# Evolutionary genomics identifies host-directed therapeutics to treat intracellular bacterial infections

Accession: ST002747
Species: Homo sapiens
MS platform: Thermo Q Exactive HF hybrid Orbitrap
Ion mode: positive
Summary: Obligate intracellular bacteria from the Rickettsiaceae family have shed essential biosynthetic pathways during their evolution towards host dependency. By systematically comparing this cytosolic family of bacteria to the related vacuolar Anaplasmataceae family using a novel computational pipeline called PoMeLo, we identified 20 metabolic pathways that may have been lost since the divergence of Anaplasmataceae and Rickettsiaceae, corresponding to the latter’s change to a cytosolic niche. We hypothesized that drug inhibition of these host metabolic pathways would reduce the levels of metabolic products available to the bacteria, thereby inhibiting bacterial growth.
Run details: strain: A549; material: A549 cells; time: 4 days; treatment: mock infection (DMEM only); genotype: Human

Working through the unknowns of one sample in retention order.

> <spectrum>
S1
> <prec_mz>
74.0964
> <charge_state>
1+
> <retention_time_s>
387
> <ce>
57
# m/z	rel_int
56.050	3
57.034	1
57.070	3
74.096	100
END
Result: The ion is C4H12N+. Possibly formed in the source.

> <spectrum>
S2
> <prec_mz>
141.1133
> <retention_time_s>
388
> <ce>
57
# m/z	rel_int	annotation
50.015	8
51.023	31	C4H3+ (loss of C2H10N4)
53.039	35	C4H5+ (loss of C2H8N4)
58.065	24	C3H8N+ (loss of C3H5N3)
71.060	11	C3H7N2+ (loss of C3H6N2)
73.029	16
77.038	12
85.076	79	C4H9N2+ (loss of C2H4N2)
95.049	86
98.071	26	C4H8N3+ (loss of C2H5N)
105.045	45
112.087	100	C5H10N3+ (loss of CH3N)
113.964	10
141.113	92	precursor
END
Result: [M+H]+ of C6H12N4; best candidate, uncertain: Methenamine, C1N2CN3CN1CN(C2)C3. Likely class: Diazinanes. The spectrum may be mixed.
Candidates for C6H12N4 [M+H]+, with the chance of each: Methenamine, C1N2CN3CN1CN(C2)C3 0.61; 1,3,5,7-tetrazatricyclo[5.1.1.13,5]decane, C1N2CN1CN1CN(C1)C2 0.16; 1,2,3,4,5,6,7,8-octahydropyrazino[2,3-b]pyrazine, C1CNC2=C(N1)NCCN2 0.04; something else 0.19

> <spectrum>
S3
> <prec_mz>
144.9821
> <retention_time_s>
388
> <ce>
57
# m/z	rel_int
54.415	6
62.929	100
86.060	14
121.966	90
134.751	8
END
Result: Reads as inorganic or metal-containing ion. A better scan would help confirm this.

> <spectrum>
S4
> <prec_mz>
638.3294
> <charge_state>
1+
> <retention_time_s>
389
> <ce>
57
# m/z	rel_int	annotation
59.936	11
67.054	26	C5H7+
79.054	29	C6H7+
81.070	16	C6H9+
91.054	35	C7H7+
93.070	12	C7H9+
95.085	13	C7H11+
105.070	12	C8H9+
112.074	12
147.065	11	C6H11O4+
173.116	12
326.399	12
328.717	10
361.273	100	C23H37O3+
END
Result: Probably LPI 20:4, C29H49O12P, as [M+NH4]+.

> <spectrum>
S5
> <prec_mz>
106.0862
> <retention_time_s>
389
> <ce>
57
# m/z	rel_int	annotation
70.065	83	C4H8N+ (loss of 2 H2O)
88.076	100	C4H10NO+ (loss of H2O)
106.086	72	precursor
END
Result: [M+H]+ of C4H11NO2; probably Diethanolamine, OCCNCCO or a near isomer. Likely class: Organonitrogen compounds.
Candidates for C4H11NO2 [M+H]+, with the chance of each: Diethanolamine, OCCNCCO 0.48; something else 0.52

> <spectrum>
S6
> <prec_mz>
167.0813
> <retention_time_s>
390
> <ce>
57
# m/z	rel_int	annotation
81.045	9	C4H5N2+ (loss of C4H6O2)
94.065	8	C6H8N+ (loss of C2H3NO2)
104.902	9
167.081	100	precursor
END
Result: Likely formula C8H10N2O2 ([M+H]+, ion C8H11N2O2+).
Candidates for C8H10N2O2 [M+H]+, with the chance of each: 5,6,7,8-tetrahydroimidazo[1,5-a]pyridine-6-carboxylic acid, O=C(O)C1CCc2cncn2C1 0.09; NC(Cc1ccccn1)C(=O)O 0.04; 5,6,7,8-tetrahydroimidazo[1,5-a]pyridine-5-carboxylic acid, O=C(O)C1CCCc2cncn21 0.04; something else 0.83

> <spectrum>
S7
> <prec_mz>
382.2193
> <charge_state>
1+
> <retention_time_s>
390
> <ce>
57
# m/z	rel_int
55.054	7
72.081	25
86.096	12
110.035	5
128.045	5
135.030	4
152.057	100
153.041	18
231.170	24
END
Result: By mass alone: 110.035 C4H4N3O+, 86.096 C5H12N+, 72.081 C4H10N+, 55.054 C4H7+. No confident formula. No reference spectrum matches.

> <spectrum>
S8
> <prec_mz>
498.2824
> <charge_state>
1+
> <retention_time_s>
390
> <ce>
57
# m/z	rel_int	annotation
57.070	22	C4H9+
60.045	9	C2H6NO+
67.054	7	C5H7+
71.086	17	C5H11+
81.070	6	C6H9+
85.101	7	C6H13+
88.039	63	C3H6NO2+
95.086	8	C7H11+
98.984	45	H4O4P+
106.050	32	C3H8NO3+
155.010	18	C3H8O5P+
313.273	100	C19H37O3+ (loss of C3H8NO6P)
326.269	7	C19H36NO3+ (loss of C3H9O6P)
393.239	28	C19H38O6P+ (loss of C3H7NO3)
END
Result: A weak lead: LPS 16:0, C22H44NO9P, [M+H]+.

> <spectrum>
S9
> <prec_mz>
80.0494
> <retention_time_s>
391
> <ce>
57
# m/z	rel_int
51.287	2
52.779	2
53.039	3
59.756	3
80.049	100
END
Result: The ion is C5H6N+. A better scan would help confirm this.

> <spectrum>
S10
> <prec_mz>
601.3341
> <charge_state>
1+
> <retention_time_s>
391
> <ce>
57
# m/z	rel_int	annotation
55.054	5	C4H7+
57.034	8	C3H5O+
57.070	32	C4H9+
67.054	7	C5H7+
69.070	5	C5H9+
71.086	19	C5H11+
81.033	5	C5H5O+
81.070	8	C6H9+
85.101	10	C6H13+
95.085	9	C7H11+
98.984	58	H4O4P+
155.010	20	C3H8O5P+
341.305	100	C21H41O3+
421.272	7	C21H42O6P+ (loss of C6H12O6)
END
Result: Probably LPI 18:0, C27H53O12P, as [M+H]+.

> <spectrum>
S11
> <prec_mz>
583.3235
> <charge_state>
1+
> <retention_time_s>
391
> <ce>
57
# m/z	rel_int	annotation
55.054	6	C4H7+
57.070	24	C4H9+
67.054	9	C5H7+
71.086	13	C5H11+
81.033	7	C5H5O+
81.070	10	C6H9+
95.085	12	C7H11+
98.984	100	H4O4P+
155.010	82	C3H8O5P+
267.268	11	C18H35O+
317.063	15	C9H18O10P+
341.305	79	C21H41O3+
421.270	12	C21H42O6P+ (loss of C6H10O5)
429.321	7	C24H45O6+ (loss of C3H7O5P)
END
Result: Probably LPI 18:0, C27H53O12P, as [M+H-H2O]+.

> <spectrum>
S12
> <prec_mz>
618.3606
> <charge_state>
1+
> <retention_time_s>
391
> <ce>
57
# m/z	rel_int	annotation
57.070	25	C4H9+
70.952	8
71.085	15	C5H11+
81.985	9
85.101	12	C6H13+
98.984	46	H4O4P+
155.010	12	C3H8O5P+
341.305	100	C21H41O3+
429.322	9
498.566	10
565.304	13
584.207	10
585.208	10
END
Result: Probably LPI 18:0, C27H53O12P, as [M+NH4]+.

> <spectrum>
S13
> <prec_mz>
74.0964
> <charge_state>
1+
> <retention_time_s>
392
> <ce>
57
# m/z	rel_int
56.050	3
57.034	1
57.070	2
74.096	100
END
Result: Ion formula probably C4H12N+. Possibly formed in the source.

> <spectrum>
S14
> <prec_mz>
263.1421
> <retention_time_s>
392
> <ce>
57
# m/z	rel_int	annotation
56.050	3
86.096	100	C5H12N+ (loss of C6H11NO3S)
150.058	18	C5H12NO2S+ (loss of C6H11NO)
263.142	17	precursor
END
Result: Likely formula C11H22N2O3S ([M+H]+, ion C11H23N2O3S+). Likely class: Carboxylic acids and derivatives.
Candidates for C11H22N2O3S [M+H]+, with the chance of each: Leu-met, CSCCC(NC(=O)C(N)CC(C)C)C(=O)O 0.17; H-Ile-Met-OH, CCC(C)C(N)C(=O)NC(CCSC)C(=O)O 0.07; something else 0.76

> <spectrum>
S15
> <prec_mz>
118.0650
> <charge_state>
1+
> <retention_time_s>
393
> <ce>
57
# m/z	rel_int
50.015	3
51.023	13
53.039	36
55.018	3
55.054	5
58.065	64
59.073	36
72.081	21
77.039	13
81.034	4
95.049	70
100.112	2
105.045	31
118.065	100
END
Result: The ion is C8H8N+.
